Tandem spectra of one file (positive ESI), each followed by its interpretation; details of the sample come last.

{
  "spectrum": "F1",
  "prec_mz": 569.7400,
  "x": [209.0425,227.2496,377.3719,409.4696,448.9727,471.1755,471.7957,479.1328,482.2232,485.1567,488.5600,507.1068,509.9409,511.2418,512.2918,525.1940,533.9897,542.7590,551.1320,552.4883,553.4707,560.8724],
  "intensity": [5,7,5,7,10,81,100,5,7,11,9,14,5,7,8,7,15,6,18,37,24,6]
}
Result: Reads as inorganic or metal-containing ion. This scan alone may not settle the call. Retention 3.8 min.

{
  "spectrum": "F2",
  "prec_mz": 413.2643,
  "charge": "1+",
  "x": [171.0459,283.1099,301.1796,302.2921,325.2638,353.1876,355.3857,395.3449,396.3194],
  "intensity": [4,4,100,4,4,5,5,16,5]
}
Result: Likely formula C24H38O4 ([M+Na]+, ion C24H38NaO4+). Class: Benzene and substituted derivatives. This scan alone may not settle the call. Retention 23.0 min.
Peaks:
  301.1796: C19H25O3+
Possible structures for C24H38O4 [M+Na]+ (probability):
  Dioctyl Phthalate, CCCCCCCCOC(=O)c1ccccc1C(=O)OCCCCCCCC (0.17)
  Diisooctyl phthalate, CC(C)CCCCCOC(=O)c1ccccc1C(=O)OCCCCCC(C)C (0.07)
  CCCCCCC(C)OC(=O)c1ccccc1C(=O)OC(C)CCCCCC (0.04)
  not listed (0.72)

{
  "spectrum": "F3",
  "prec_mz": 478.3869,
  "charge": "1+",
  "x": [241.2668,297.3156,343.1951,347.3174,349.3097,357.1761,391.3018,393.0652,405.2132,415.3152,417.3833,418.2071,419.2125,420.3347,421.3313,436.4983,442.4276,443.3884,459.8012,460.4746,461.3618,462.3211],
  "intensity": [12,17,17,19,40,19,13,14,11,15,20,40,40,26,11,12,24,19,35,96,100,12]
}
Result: Best ion formula, uncertain: C29H52NO4+. Some main peaks are unassigned, so the spectrum may be mixed. Retention 23.9 min.

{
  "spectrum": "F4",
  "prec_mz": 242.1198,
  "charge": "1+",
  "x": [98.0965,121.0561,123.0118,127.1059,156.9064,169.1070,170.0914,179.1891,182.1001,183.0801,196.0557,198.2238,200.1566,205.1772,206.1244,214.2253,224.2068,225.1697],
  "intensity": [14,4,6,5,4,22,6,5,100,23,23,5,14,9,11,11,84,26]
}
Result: Losses from the precursor: C2H4O2 to 182.1001. By mass alone: 98.0965 C6H12N+. No formula scored well. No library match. Retention 29.0 min.

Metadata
Instrument: LTQ Velos ETD
Study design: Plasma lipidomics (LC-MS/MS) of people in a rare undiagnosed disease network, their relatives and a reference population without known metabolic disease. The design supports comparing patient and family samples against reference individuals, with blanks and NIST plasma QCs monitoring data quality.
Method: LC-MS/MS lipidomics positive mode
Run type: blank
Data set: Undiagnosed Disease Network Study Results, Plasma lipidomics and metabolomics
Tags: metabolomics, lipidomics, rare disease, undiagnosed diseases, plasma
